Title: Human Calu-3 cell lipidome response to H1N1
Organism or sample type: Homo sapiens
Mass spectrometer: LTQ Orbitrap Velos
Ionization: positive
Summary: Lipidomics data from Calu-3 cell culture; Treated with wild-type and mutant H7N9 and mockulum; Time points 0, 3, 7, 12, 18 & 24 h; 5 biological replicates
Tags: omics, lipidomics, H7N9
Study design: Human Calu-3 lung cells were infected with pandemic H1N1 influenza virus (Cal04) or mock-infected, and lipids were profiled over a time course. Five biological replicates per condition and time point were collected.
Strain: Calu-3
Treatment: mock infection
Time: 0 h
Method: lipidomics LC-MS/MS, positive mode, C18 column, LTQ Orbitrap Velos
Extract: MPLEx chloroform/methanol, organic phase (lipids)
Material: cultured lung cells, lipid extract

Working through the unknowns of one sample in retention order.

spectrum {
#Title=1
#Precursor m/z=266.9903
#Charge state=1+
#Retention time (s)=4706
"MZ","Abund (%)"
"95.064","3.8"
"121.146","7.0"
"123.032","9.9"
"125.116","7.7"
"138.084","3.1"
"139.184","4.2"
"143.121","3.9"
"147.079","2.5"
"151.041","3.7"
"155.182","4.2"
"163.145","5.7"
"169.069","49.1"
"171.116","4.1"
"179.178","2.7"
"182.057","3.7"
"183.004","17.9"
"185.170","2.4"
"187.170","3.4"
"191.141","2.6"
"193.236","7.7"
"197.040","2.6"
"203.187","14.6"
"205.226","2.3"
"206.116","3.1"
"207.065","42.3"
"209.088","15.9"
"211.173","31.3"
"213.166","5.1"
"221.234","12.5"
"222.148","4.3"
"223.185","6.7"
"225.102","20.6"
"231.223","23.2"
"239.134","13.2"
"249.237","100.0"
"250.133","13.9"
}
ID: Reads as inorganic or metal-containing ion. This scan alone may not settle the call. Confidence 0.78.

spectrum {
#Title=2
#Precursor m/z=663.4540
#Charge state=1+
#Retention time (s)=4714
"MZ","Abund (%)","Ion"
"439.203","13.8","C26H32O4P+"
"495.266","100.0","C30H40O4P+ loss of C12H24"
"551.328","71.8","C34H48O4P+ loss of C8H16"
"607.391","18.3","C38H56O4P+ loss of C4H8"
}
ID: [M+H]+ of C42H63O4P, probably Tris(2,4-di-tert-butylphenyl)phosphate, CC(C)(C)c1ccc(OP(=O)(Oc2ccc(C(C)(C)C)cc2C(C)(C)C)Oc2ccc(C(C)(C)C)cc2C(C)(C)C)c(C(C)(C)C)c1. Class: Organic phosphoric acids and derivatives. Confidence 0.80.
Candidates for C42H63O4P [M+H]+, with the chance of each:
- Tris(2,4-di-tert-butylphenyl)phosphate, CC(C)(C)c1ccc(OP(=O)(Oc2ccc(C(C)(C)C)cc2C(C)(C)C)Oc2ccc(C(C)(C)C)cc2C(C)(C)C)c(C(C)(C)C)c1 80%
- tris(3,5-ditert-butylphenyl) phosphate, CC(C)(C)c1cc(OP(=O)(Oc2cc(C(C)(C)C)cc(C(C)(C)C)c2)Oc2cc(C(C)(C)C)cc(C(C)(C)C)c2)cc(C(C)(C)C)c1 4%
- something else 16%

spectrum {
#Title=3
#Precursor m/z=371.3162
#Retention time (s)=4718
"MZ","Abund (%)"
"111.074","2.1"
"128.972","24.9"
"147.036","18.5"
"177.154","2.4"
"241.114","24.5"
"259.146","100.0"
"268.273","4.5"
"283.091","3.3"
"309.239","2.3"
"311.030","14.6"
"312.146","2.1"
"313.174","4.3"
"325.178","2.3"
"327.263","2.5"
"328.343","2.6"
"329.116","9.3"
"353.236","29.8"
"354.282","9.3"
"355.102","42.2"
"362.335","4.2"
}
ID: Ion formula C22H43O4+; adduct and structure open. This scan alone may not settle the call. Some main peaks are unassigned, so the spectrum may be mixed.

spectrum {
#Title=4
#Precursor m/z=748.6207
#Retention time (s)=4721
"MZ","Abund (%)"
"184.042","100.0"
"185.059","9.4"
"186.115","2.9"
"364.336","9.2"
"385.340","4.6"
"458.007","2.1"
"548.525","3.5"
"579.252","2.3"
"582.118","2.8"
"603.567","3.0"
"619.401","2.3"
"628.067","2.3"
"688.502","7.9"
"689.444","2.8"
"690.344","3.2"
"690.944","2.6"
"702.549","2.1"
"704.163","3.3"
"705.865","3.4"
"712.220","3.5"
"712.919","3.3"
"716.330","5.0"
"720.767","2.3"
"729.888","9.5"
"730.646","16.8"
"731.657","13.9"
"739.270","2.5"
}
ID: Best ion formula, uncertain: C42H87NO7P+. This scan alone may not settle the call.

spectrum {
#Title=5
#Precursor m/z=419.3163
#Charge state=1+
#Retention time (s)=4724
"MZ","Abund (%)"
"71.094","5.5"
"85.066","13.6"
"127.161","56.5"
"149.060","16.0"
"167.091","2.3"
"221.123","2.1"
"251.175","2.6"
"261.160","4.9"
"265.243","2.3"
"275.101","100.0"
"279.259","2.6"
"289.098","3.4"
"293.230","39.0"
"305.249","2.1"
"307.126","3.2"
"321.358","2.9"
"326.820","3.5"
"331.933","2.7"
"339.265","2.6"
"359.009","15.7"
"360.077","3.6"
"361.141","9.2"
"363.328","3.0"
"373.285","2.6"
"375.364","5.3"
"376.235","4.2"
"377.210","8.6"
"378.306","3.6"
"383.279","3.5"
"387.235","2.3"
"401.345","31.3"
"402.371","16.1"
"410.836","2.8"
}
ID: Best ion formula, uncertain: C26H43O4+. Some main peaks are unassigned, so the spectrum may be mixed.

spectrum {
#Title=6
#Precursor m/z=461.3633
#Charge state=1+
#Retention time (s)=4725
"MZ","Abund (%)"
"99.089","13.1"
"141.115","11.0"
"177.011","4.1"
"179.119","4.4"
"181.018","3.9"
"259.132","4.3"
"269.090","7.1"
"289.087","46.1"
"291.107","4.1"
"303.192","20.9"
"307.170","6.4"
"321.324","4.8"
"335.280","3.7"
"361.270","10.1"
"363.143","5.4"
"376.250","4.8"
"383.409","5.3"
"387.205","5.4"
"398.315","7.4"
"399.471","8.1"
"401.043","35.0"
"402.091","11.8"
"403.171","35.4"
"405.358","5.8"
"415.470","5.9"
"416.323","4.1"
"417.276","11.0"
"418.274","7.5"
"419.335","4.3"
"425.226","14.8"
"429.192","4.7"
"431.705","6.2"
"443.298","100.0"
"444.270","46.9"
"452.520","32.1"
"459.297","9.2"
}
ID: Best ion formula, uncertain: C29H49O4+. This scan alone may not settle the call.

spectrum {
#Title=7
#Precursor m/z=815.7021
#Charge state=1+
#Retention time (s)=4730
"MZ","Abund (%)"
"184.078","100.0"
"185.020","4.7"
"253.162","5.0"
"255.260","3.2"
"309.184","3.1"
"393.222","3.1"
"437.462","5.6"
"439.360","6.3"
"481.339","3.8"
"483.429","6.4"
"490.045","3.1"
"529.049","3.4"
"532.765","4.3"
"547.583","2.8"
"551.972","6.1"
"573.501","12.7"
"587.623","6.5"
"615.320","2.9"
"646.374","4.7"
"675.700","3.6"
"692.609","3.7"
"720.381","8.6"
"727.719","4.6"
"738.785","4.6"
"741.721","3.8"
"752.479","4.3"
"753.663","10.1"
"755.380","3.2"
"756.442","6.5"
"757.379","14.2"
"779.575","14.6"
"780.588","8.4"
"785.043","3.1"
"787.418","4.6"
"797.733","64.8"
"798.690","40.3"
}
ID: Best ion formula, uncertain: C47H96N2O6P+.

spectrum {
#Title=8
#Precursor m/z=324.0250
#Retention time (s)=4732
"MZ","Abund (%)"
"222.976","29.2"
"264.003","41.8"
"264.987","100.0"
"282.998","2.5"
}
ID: Precursor loses C2H4O2 to 264.003. Formula candidates: C8H16KNO8P+ (100% of fragment height). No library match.

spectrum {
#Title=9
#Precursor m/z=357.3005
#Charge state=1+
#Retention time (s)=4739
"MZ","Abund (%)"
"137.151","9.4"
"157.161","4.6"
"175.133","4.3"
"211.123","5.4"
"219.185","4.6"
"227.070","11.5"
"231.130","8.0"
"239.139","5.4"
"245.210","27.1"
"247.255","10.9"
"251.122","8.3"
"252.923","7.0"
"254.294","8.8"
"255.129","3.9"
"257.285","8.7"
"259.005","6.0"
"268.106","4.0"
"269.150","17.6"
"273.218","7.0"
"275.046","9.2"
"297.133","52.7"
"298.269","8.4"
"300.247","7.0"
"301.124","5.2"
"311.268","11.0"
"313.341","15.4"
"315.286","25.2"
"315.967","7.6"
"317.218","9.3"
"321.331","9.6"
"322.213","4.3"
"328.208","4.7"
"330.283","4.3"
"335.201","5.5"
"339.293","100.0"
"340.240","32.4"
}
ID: Best ion formula, uncertain: C21H41O4+.

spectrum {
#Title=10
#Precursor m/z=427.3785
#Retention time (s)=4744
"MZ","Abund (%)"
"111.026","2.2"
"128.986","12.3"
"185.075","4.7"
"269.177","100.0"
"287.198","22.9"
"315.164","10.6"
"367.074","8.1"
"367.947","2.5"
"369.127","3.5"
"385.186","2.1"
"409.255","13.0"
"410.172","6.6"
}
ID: Ion formula C26H51O4+; adduct and structure open. This scan alone may not settle the call. Some main peaks are unassigned, so the spectrum may be mixed.

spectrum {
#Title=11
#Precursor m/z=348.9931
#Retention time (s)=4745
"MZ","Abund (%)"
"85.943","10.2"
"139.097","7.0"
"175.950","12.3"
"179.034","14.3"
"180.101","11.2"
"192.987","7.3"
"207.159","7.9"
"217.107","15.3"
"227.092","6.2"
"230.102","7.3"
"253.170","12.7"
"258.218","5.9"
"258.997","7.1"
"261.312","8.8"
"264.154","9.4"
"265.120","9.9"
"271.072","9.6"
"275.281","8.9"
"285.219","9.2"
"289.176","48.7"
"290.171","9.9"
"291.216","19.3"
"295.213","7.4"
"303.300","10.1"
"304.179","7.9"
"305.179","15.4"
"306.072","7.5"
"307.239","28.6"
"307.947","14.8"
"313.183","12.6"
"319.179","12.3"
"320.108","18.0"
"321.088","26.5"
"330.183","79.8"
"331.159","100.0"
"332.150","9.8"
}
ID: Reads as inorganic or metal-containing ion. This scan alone may not settle the call. Confidence 0.78.

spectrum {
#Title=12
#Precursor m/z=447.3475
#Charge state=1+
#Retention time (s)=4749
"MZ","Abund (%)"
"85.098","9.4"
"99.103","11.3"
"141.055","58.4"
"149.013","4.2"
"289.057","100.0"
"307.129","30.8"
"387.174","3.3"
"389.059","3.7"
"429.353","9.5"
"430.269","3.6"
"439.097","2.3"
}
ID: Best ion formula, uncertain: C28H47O4+. Some main peaks are unassigned, so the spectrum may be mixed.

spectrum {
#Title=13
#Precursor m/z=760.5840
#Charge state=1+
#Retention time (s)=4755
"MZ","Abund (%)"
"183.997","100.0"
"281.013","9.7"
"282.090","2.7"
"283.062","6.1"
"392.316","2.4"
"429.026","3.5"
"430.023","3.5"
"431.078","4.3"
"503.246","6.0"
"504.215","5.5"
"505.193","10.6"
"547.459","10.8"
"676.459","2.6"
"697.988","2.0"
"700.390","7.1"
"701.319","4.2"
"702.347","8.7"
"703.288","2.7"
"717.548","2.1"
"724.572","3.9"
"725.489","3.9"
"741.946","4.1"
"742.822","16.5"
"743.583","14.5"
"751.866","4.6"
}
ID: Best ion formula, uncertain: C42H83NO8P+. This scan alone may not settle the call. Some main peaks are unassigned, so the spectrum may be mixed.

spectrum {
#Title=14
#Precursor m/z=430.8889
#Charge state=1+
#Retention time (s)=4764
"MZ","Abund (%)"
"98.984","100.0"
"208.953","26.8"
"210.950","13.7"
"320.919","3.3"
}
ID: Reads as inorganic or metal-containing ion. Confidence 0.80.

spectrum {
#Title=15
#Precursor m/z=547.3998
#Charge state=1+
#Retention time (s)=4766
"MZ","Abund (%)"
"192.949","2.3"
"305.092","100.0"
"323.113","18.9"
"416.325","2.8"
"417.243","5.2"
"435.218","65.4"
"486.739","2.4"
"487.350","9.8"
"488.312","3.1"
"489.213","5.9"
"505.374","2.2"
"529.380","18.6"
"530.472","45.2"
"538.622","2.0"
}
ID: Ion formula C33H55O6+; adduct and structure open. This scan alone may not settle the call. Some main peaks are unassigned, so the spectrum may be mixed.
